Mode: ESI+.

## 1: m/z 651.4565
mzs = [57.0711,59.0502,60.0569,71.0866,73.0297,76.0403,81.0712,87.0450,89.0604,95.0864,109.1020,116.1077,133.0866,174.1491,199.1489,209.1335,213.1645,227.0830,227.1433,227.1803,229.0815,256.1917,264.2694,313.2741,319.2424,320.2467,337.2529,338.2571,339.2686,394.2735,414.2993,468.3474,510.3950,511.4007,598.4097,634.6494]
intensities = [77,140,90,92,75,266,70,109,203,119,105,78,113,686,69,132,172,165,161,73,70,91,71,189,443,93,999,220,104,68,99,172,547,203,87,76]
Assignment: Ion formula probably C36H63N2O8+. Estimated probability 0.79. Observed at 16.3 min.
Peak assignments: 598.4097 C36H56NO6+ loss of 2 H2O + NH3; 510.3950 C33H52NO3+; 468.3474 C27H48O6+•; 339.2686 C24H35O+; 337.2529 C24H33O+; 319.2424 C24H31+; 313.2741 C19H37O3+; 264.2694 C18H34N+; 256.1917 C14H26NO3+; 227.1803 C17H23+; 227.1433 C16H19O+; 227.0830 C13H11N2O2+; 213.1645 C16H21+; 209.1335 C16H17+; 199.1489 C15H19+; 174.1491 C9H20NO2+; 116.1077 C6H14NO+; 109.1020 C8H13+; 95.0864 C7H11+; 87.0450 C4H7O2+; 76.0403 C2H6NO2+; 71.0866 C5H11+; 59.0502 C3H7O+; 57.0711 C4H9+

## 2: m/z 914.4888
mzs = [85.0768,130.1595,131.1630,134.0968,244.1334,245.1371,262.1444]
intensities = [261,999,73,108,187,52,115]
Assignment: Low-mass fragments fit 134.0968 C9H12N+, 130.1595 C8H20N+, 85.0768 C4H9N2+. No confident formula. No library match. Observed at 16.3 min.

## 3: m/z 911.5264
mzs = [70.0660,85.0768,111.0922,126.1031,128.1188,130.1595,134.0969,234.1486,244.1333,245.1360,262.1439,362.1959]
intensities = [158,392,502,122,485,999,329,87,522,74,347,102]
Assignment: Low-mass fragments fit 134.0969 C9H12N+, 130.1595 C8H20N+, 128.1188 C6H14N3+, 126.1031 C6H12N3+, 111.0922 C6H11N2+, 85.0768 C4H9N2+, 70.0660 C4H8N+. Possible markers: 70.0660 (proline immonium). No confident formula. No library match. Observed at 16.3 min.

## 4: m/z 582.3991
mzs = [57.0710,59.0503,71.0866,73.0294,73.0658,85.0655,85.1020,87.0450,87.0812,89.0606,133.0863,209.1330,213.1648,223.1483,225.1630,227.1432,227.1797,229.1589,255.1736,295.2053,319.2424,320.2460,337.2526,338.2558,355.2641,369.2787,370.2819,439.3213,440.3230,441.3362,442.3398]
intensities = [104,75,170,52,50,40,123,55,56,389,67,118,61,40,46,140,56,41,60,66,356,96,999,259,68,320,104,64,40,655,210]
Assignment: Low-mass fragments fit 133.0863 C6H13O3+, 89.0606 C4H9O2+, 87.0812 C5H11O+, 87.0450 C4H7O2+, 85.1020 C6H13+. Possible markers: 89.0606 (polyethylene glycol unit). No confident formula. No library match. Observed at 16.3 min.

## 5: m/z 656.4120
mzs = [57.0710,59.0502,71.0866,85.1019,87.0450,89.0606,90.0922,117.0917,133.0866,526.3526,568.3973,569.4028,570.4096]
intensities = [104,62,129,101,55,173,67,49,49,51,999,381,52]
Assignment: Ion formula probably C36H59NNaO8+. This ion alone may not settle the call. Estimated probability 0.77. Observed at 16.4 min.
Peak assignments: 568.3973 C33H55NNaO5+ loss of C3H4O3; 117.0917 C6H13O2+; 90.0922 C4H12NO+; 87.0450 C4H7O2+; 85.1019 C6H13+; 71.0866 C5H11+; 59.0502 C3H7O+; 57.0710 C4H9+

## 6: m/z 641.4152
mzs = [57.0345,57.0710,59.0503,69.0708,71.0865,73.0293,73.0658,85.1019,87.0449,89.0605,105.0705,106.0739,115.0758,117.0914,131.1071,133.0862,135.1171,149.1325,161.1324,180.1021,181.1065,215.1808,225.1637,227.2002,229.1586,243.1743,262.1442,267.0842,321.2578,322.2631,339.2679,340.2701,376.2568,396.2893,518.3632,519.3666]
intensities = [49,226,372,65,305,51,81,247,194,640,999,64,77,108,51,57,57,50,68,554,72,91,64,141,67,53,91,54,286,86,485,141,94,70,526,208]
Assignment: Low-mass fragments fit 161.1324 C12H17+, 149.1325 C11H17+, 135.1171 C10H15+, 133.0862 C6H13O3+, 131.1071 C7H15O2+, 117.0914 C6H13O2+, 115.0758 C6H11O2+, 105.0705 C8H9+, 89.0605 C4H9O2+, 87.0449 C4H7O2+, 85.1019 C6H13+, 73.0293 C3H5O2+, 69.0708 C5H9+. Possible markers: 89.0605 (polyethylene glycol unit). No confident formula. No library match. Observed at 16.4 min.

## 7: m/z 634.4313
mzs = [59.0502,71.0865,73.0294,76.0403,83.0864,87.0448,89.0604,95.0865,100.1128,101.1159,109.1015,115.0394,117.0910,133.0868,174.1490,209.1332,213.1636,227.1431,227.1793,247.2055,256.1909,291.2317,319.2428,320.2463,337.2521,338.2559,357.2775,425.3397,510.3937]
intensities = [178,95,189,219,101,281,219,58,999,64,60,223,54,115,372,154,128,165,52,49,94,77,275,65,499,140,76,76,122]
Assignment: Ion formula probably C36H60NO8+. Estimated probability 0.77. Observed at 16.4 min.
Peak assignments: 319.2428 C24H31+; 291.2317 C19H31O2+; 256.1909 C14H26NO3+; 247.2055 C17H27O+; 227.1793 C17H23+; 227.1431 C16H19O+; 213.1636 C16H21+; 209.1332 C16H17+; 174.1490 C9H20NO2+; 117.0910 C6H13O2+; 115.0394 C5H7O3+; 109.1015 C8H13+; 100.1128 C6H14N+; 95.0865 C7H11+; 87.0448 C4H7O2+; 83.0864 C6H11+; 76.0403 C2H6NO2+; 73.0294 C3H5O2+; 71.0865 C5H11+; 59.0502 C3H7O+

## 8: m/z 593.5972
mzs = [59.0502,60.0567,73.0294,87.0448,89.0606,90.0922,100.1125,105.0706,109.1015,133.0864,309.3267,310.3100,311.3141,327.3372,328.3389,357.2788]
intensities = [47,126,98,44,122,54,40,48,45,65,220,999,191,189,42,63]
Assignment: The ion is C38H77N2O2+. Observed at 16.4 min.

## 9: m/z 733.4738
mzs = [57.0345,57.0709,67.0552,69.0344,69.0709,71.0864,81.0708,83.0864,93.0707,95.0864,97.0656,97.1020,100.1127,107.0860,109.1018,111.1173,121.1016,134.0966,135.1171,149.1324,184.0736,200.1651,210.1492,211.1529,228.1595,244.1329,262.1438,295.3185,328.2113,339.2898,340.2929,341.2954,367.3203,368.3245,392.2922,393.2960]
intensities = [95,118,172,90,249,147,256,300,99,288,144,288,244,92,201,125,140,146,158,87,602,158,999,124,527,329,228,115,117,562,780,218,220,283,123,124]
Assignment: Low-mass fragments fit 149.1324 C11H17+, 135.1171 C10H15+, 134.0966 C9H12N+, 121.1016 C9H13+, 111.1173 C8H15+, 109.1018 C8H13+, 107.0860 C8H11+, 100.1127 C6H14N+, 97.1020 C7H13+, 97.0656 C6H9O+, 95.0864 C7H11+, 93.0707 C7H9+, 83.0864 C6H11+, 81.0708 C6H9+, 71.0864 C5H11+, 69.0344 C4H5O+, 67.0552 C5H7+. No confident formula. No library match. Observed at 16.4 min.

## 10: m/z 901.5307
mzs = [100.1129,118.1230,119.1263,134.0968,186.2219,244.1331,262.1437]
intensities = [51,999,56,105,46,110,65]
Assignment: Low-mass fragments fit 134.0968 C9H12N+, 118.1230 C6H16NO+, 100.1129 C6H14N+. No confident formula. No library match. Observed at 16.4 min.

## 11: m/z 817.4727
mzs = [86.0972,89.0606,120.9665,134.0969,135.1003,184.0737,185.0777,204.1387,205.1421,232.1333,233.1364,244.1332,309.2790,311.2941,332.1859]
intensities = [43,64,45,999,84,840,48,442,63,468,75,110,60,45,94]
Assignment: Low-mass fragments fit 134.0969 C9H12N+, 89.0606 C4H9O2+. No confident formula. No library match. Observed at 16.4 min.

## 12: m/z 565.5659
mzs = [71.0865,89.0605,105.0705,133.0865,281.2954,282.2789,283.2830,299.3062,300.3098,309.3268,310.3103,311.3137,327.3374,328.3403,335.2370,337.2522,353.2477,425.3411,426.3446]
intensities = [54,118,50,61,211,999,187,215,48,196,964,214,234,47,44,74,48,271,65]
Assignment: Likely N-[2-(hexadecanoylamino)ethyl]octadecanamide, CCCCCCCCCCCCCCCCCC(=O)NCCNC(=O)CCCCCCCCCCCCCCC or a close isomer (C36H72N2O2, [M+H]+). Estimated probability 0.71. Observed at 16.4 min.
Peak assignments: 327.3374 C20H43N2O+; 310.3103 C20H40NO+; 309.3268 C20H41N2+; 299.3062 C18H39N2O+; 282.2789 C18H36NO+; 281.2954 C18H37N2+; 105.0705 C8H9+; 71.0865 C5H11+
Possible structures for C36H72N2O2 [M+H]+ (probability): N-[2-(hexadecanoylamino)ethyl]octadecanamide, CCCCCCCCCCCCCCCCCC(=O)NCCNC(=O)CCCCCCCCCCCCCCC, p=71%; none of these, p=29%

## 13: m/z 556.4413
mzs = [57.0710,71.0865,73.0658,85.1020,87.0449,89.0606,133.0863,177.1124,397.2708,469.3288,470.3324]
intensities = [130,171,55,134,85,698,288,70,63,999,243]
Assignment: The ion is C28H62NO9+. Class: Organooxygen compounds. Estimated probability 1.00. Observed at 16.4 min.
Peak assignments: 177.1124 C8H17O4+; 133.0863 C6H13O3+; 89.0606 C4H9O2+; 87.0449 C4H7O2+; 85.1020 C6H13+; 73.0658 C4H9O+; 71.0865 C5H11+; 57.0710 C4H9+

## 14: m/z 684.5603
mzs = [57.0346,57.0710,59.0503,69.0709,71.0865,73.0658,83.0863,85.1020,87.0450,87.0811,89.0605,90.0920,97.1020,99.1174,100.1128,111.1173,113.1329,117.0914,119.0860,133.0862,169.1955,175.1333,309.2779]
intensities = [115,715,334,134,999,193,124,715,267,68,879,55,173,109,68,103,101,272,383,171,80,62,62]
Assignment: Likely formula C36H74O10 ([M+NH4]+, ion C36H78NO10+). Class: Organooxygen compounds. Estimated probability 0.99. Observed at 16.4 min.
Peak assignments: 175.1333 C9H19O3+; 169.1955 C12H25+; 119.0860 C9H11+; 117.0914 C6H13O2+; 113.1329 C8H17+; 111.1173 C8H15+; 99.1174 C7H15+; 97.1020 C7H13+; 87.0811 C5H11O+; 87.0450 C4H7O2+; 85.1020 C6H13+; 83.0863 C6H11+; 73.0658 C4H9O+; 71.0865 C5H11+; 69.0709 C5H9+; 59.0503 C3H7O+; 57.0710 C4H9+; 57.0346 C3H5O+
Possible structures for C36H74O10 [M+NH4]+ (probability): CCCCCCCCCCCCOCC(C)OCC(C)OCC(C)OCC(C)OCC(C)OCC(C)OCCOCCOCCO, p=23%; CCCCCCCCCCCCCCCCCCOCCOCCOCCOCCOCCOCCOCCOCCOCCO, p=6%; CCCCCCCCCCCCCCOCC(C)OCC(C)OCC(C)OCC(C)OCCOCCOCCOCCOCCO, p=4%; none of these, p=67%

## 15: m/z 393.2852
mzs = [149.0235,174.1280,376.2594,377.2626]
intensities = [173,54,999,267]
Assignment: Ion formula probably C21H37N4O3+. Estimated probability 0.64. Observed at 16.4 min.
Peak assignments: 376.2594 C21H34N3O3+ loss of NH3; 174.1280 C12H16N+; 149.0235 C8H5O3+
Possible structures for C21H33N3O3 [M+NH4]+ (probability): CC(C)(C)C(=O)Nc1cc(NC(=O)C(C)(C)C)cc(NC(=O)C(C)(C)C)c1, p=25%; none of these, p=75%

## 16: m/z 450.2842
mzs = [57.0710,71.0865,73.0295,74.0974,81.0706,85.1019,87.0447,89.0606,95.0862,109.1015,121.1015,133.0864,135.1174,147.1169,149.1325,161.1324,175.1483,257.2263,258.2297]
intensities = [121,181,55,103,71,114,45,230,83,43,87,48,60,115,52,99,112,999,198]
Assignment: Ion formula probably C25H40NO6+. Estimated probability 0.65. Observed at 16.4 min.
Peak assignments: 257.2263 C19H29+; 175.1483 C13H19+; 161.1324 C12H17+; 149.1325 C11H17+; 147.1169 C11H15+; 135.1174 C10H15+; 121.1015 C9H13+; 109.1015 C8H13+; 95.0862 C7H11+; 87.0447 C4H7O2+; 85.1019 C6H13+; 81.0706 C6H9+; 73.0295 C3H5O2+; 71.0865 C5H11+; 57.0710 C4H9+

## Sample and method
Organism: Fusarium fujikuroi
Instrument: Q Exactive
This injection: medium: high-nitrogen ICI medium (60 mM NH4NO3); material: culture extract; treatment: conditioned medium of R. solanacearum GMI1000 (ralsolamycin producer)
Data set: Fusarium
MassIVE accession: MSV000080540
